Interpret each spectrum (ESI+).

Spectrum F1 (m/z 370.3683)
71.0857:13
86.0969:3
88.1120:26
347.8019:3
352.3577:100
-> Tentatively 3-hydroxyoctadecanoyl amylamine, CCCCCCCCCCCCCCCC(O)CC(=O)NCCCCC or a related isomer (C23H47NO2, [M+H]+). RT = 622 s.
Peaks: m/z 71.0857 C5H11+; m/z 88.1120 C5H14N+; m/z 352.3577 C23H46NO+ (loss of H2O)

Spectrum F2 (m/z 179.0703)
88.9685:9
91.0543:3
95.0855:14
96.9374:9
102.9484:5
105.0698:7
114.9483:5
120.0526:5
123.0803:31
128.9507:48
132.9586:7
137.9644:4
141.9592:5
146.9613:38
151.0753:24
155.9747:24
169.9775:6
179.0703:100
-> Ion formula probably C10H11O3+. RT = 620 s

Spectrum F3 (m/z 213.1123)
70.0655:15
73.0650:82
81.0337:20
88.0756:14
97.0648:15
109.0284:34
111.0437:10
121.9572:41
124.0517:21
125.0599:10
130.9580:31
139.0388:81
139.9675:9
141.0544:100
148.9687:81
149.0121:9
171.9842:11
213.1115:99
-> Low-mass fragments fit 141.0544 C7H9O3+, 139.0388 C7H7O3+, 125.0599 C7H9O2+, 111.0437 C6H7O2+, 109.0284 C6H5O2+, 97.0648 C6H9O+, 88.0756 C4H10NO+, 81.0337 C5H5O+, 73.0650 C4H9O+, 70.0655 C4H8N+. RT = 605 s

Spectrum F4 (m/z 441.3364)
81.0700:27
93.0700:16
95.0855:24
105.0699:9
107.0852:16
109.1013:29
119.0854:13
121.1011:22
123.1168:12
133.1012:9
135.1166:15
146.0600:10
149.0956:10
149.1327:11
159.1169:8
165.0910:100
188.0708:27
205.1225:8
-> C29H45O3+; most likely C29H44O3 as [M+H]+. No structure assigned. Likely class: Prenol lipids. RT = 584 s.
Peaks: m/z 81.0700 C6H9+; m/z 93.0700 C7H9+; m/z 95.0855 C7H11+; m/z 105.0699 C8H9+; m/z 107.0852 C8H11+; m/z 109.1013 C8H13+; m/z 119.0854 C9H11+; m/z 121.1011 C9H13+; m/z 123.1168 C9H15+; m/z 133.1012 C10H13+; m/z 135.1166 C10H15+; m/z 149.0956 C10H13O+; m/z 149.1327 C11H17+; m/z 159.1169 C12H15+; m/z 165.0910 C10H13O2+; m/z 205.1225 C13H17O2+
Candidates for C29H44O3 [M+H]+, with the chance of each: Vatiquinone, CC(C)=CCCC(C)=CCCC(C)=CCCC(C)(O)CCC1=C(C)C(=O)C(C)=C(C)C1=O: 22%; 13'-hydroxy-alpha-tocotrienol, CC(=CCCC(C)=CCCC(C)=CCCC1(C)CCc2c(C)c(O)c(C)c(C)c2O1)CO: 13%; CC(C)=CCCC(C)=CCCC(C)=CCCC1(C)CCc2c(CO)c(O)c(C)c(C)c2O1: 6%; something else: 59%

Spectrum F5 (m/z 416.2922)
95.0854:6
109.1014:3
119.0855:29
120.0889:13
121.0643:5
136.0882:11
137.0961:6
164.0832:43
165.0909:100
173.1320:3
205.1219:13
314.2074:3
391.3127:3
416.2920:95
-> Candidate ion formulas, none certain: C22H43NO4P+ (79% of fragment height). The first would be C22H42NO4P as [M+H]+. If C22H43NO4P+: main product ions: 137.0961 C9H13O+, 121.0643 C8H9O+, 119.0855 C9H11+, 95.0854 C7H11+. RT = 603 s

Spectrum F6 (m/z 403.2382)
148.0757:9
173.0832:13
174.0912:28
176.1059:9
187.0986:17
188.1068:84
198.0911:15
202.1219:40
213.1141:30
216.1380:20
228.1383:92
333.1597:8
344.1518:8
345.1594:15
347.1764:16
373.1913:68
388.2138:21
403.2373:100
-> Ion formula probably C26H31N2O2+. RT = 602 s.
Peaks: m/z 148.0757 C9H10NO+; m/z 173.0832 C11H11NO+•; m/z 174.0912 C11H12NO+; m/z 176.1059 C11H14NO+; m/z 187.0986 C12H13NO+•; m/z 188.1068 C12H14NO+; m/z 198.0911 C13H12NO+; m/z 202.1219 C13H16NO+; m/z 213.1141 C14H15NO+•; m/z 216.1380 C14H18NO+; m/z 228.1383 C15H18NO+; m/z 333.1597 C21H21N2O2+ (loss of C5H10); m/z 345.1594 C22H21N2O2+ (loss of C4H10); m/z 347.1764 C22H23N2O2+ (loss of C4H8); m/z 373.1913 C24H25N2O2+ (loss of C2H6); m/z 388.2138 C25H28N2O2+•; m/z 403.2373 C26H31N2O2+ precursor

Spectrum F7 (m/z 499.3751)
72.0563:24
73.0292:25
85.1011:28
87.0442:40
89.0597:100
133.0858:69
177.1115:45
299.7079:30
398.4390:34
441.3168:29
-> Candidate ion formulas, none certain: C27H51N2O6+ (58% of fragment height). Low-mass fragments fit 133.0858 C6H13O3+, 89.0597 C4H9O2+, 87.0442 C4H7O2+, 85.1011 C6H13+. RT = 603 s

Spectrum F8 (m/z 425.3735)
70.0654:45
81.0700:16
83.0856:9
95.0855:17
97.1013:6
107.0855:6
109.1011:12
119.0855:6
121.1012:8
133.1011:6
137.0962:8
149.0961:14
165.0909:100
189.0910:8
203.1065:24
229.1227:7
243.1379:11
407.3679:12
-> Ion formula probably C25H49N2O3+. RT = 618 s.
Peaks: m/z 70.0654 C4H8N+; m/z 81.0700 C6H9+; m/z 83.0856 C6H11+; m/z 95.0855 C7H11+; m/z 97.1013 C7H13+; m/z 107.0855 C8H11+; m/z 109.1011 C8H13+; m/z 119.0855 C9H11+; m/z 121.1012 C9H13+; m/z 133.1011 C10H13+; m/z 137.0962 C9H13O+; m/z 149.0961 C10H13O+; m/z 165.0909 C10H13O2+; m/z 189.0910 C12H13O2+; m/z 203.1065 C13H15O2+

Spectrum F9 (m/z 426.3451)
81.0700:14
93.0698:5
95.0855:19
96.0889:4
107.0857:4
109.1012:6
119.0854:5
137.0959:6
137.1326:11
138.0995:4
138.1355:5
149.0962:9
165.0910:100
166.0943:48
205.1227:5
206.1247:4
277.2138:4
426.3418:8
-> Ion formula probably C29H45O2+. What was isolated is the M+1 isotope of that ion. RT = 586 s

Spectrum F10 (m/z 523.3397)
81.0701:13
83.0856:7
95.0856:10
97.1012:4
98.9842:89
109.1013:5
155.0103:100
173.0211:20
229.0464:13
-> Ion formula probably C26H52O8P+. Likely class: Glycerophospholipids. RT = 597 s.
Peaks: m/z 81.0701 C6H9+; m/z 83.0856 C6H11+; m/z 95.0856 C7H11+; m/z 98.9842 H4O4P+; m/z 109.1013 C8H13+; m/z 155.0103 C3H8O5P+; m/z 173.0211 C3H10O6P+; m/z 229.0464 C6H14O7P+

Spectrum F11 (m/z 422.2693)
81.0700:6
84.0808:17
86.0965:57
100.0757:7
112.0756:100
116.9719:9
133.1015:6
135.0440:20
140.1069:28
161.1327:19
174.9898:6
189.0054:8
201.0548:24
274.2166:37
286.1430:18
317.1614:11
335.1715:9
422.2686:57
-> C27H36NO3+; most likely C27H35NO3 as [M+H]+. No structure assigned. RT = 620 s.
Peaks: m/z 81.0700 C6H9+; m/z 84.0808 C5H10N+; m/z 86.0965 C5H12N+; m/z 100.0757 C5H10NO+; m/z 112.0756 C6H10NO+; m/z 133.1015 C10H13+; m/z 135.0440 C8H7O2+; m/z 140.1069 C8H14NO+; m/z 161.1327 C12H17+; m/z 201.0548 C12H9O3+; m/z 274.2166 C18H28NO+; m/z 286.1430 C17H20NO3+; m/z 422.2686 C27H36NO3+ precursor
Candidates for C27H35NO3 [M+H]+, with the chance of each: CC(C)=CCCC1=CCC(C=Cc2ccc3c(c2)OCO3)C(C(=O)N2CCCCC2)C1 (in silico): 10%; something else: 90%

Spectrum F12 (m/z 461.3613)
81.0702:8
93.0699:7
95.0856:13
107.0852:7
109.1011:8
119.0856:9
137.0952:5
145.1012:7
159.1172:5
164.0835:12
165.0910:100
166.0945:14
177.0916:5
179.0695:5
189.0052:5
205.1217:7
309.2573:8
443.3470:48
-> Ion formula probably C29H49O4+. Likely class: Prenol lipids. RT = 587 s.
Peaks: m/z 81.0702 C6H9+; m/z 93.0699 C7H9+; m/z 95.0856 C7H11+; m/z 107.0852 C8H11+; m/z 109.1011 C8H13+; m/z 119.0856 C9H11+; m/z 137.0952 C9H13O+; m/z 145.1012 C11H13+; m/z 159.1172 C12H15+; m/z 164.0835 C10H12O2+•; m/z 165.0910 C10H13O2+; m/z 177.0916 C11H13O2+; m/z 179.0695 C10H11O3+; m/z 205.1217 C13H17O2+
Candidates for C29H48O4 [M+H]+, with the chance of each: 13'-carboxy-alpha-tocopherol, Cc1c(C)c2c(c(C)c1O)CCC(C)(CCCC(C)CCCC(C)CCCC(C)C(=O)O)O2: 30%; something else: 70%

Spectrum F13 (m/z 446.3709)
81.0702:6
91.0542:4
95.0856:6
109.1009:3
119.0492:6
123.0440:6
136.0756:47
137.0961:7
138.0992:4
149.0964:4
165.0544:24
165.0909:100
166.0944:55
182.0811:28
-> Ion formula probably C29H49O3+. What was isolated is the M+1 isotope of that ion. RT = 592 s

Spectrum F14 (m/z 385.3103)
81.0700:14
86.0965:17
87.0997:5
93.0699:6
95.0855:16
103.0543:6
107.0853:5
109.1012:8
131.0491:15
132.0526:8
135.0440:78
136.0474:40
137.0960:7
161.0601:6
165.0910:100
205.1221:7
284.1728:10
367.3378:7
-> Low-mass fragments fit 137.0960 C9H13O+, 109.1012 C8H13+, 103.0543 C8H7+, 95.0855 C7H11+, 93.0699 C7H9+, 86.0965 C5H12N+, 81.0700 C6H9+. RT = 587 s

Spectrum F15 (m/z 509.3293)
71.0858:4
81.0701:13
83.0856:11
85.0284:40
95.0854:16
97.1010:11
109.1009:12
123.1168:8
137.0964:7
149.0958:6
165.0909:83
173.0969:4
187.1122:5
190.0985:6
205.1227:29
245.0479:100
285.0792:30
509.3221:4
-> C29H49O5S+; most likely C29H48O5S as [M+H]+. No structure assigned. RT = 622 s.
Peaks: m/z 81.0701 C6H9+; m/z 83.0856 C6H11+; m/z 85.0284 C4H5O2+; m/z 95.0854 C7H11+; m/z 97.1010 C7H13+; m/z 109.1009 C8H13+; m/z 123.1168 C9H15+; m/z 137.0964 C9H13O+; m/z 149.0958 C10H13O+; m/z 165.0909 C10H13O2+; m/z 187.1122 C13H15O+; m/z 205.1227 C13H17O2+; m/z 245.0479 C10H13O5S+; m/z 285.0792 C13H17O5S+
Candidates for C29H48O5S [M+H]+, with the chance of each: Cc1c(C)c2c(c(C)c1OS(=O)(=O)O)CCC(C)(C=CCC(C)CCCC(C)CCCC(C)C)O2 (in silico): 10%; something else: 90%

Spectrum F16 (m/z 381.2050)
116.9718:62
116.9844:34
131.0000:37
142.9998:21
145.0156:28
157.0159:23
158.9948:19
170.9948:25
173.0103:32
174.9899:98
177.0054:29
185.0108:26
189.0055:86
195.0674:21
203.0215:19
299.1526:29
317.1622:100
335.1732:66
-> No confident match or formula. RT = 618 s

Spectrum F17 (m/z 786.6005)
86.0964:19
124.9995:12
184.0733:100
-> Composition C44H85NO8P+; not identified further. Likely class: Glycerophospholipids. RT = 626 s.
Peaks: m/z 86.0964 C5H12N+; m/z 124.9995 C2H6O4P+; m/z 184.0733 C5H15NO4P+

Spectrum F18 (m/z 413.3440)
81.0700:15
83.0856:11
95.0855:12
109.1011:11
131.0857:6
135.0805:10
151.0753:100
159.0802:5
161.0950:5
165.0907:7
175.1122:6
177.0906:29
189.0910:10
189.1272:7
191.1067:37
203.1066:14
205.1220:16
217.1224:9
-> Candidate ion formulas, none certain: C25H49O2S+ (94% of fragment height). Low-mass fragments fit 135.0805 C9H11O+, 131.0857 C10H11+, 109.1011 C8H13+, 95.0855 C7H11+, 83.0856 C6H11+, 81.0700 C6H9+. RT = 608 s

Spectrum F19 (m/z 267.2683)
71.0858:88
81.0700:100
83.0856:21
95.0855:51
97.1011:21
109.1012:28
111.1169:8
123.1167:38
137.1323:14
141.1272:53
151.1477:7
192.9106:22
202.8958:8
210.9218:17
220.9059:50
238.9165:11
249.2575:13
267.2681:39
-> Ion formula probably C18H35O+. The call may need more than this one scan. RT = 592 s.
Peaks: m/z 71.0858 C5H11+; m/z 81.0700 C6H9+; m/z 83.0856 C6H11+; m/z 95.0855 C7H11+; m/z 97.1011 C7H13+; m/z 109.1012 C8H13+; m/z 111.1169 C8H15+; m/z 123.1167 C9H15+; m/z 137.1323 C10H17+; m/z 141.1272 C9H17O+; m/z 151.1477 C11H19+; m/z 249.2575 C18H33+ (loss of H2O); m/z 267.2681 C18H35O+ precursor

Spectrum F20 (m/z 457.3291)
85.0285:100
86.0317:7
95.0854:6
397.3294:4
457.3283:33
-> Candidate ion formulas, none certain: C27H46NaO4+ (78% of fragment height). Low-mass fragments fit 95.0854 C7H11+, 85.0285 C4H5O2+. RT = 593 s

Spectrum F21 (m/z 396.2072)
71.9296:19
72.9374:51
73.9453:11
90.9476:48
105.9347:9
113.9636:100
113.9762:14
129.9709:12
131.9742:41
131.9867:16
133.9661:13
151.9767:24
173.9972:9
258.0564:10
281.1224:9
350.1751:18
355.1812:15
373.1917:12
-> No annotation. RT = 620 s

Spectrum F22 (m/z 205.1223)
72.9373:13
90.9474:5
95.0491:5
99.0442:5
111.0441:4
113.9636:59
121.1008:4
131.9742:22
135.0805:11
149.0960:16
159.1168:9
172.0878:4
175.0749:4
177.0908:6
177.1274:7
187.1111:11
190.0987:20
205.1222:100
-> Ion formula probably C13H17O2+. The call may need more than this one scan. RT = 600 s

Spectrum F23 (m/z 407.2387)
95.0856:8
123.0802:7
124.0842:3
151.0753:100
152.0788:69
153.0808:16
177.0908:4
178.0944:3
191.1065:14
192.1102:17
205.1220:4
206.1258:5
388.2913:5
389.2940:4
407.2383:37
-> Candidate ion formulas, none certain: C18H35N2O8+ (75% of fragment height). Low-mass fragments fit 151.0753 C9H11O2+, 123.0802 C8H11O+, 95.0856 C7H11+. RT = 590 s

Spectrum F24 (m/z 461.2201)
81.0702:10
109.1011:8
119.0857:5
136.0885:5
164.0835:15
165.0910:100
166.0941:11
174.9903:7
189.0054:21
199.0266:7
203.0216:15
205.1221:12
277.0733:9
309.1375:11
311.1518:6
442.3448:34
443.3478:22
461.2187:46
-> Low-mass fragments fit 165.0910 C10H13O2+, 119.0857 C9H11+, 109.1011 C8H13+, 81.0702 C6H9+. RT = 591 s

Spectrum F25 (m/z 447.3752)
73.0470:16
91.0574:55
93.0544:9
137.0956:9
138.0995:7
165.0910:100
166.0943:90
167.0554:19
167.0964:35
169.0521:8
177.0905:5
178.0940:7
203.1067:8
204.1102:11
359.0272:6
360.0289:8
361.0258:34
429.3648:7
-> Low-mass fragments fit 137.0956 C9H13O+, 93.0544 C3H9O3+. RT = 614 s

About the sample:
Listed for the study as a whole: Homo sapiens, Solanum lycopersicum
Mass spectrometer: Q Exactive
Method: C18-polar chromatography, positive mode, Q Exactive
Extract: 70/30 methanol/water, SPE
Group: mixture percent fecal 1_fecal 2_tomato_serum: 0_75_0_25
Material: mixture of extracts
Data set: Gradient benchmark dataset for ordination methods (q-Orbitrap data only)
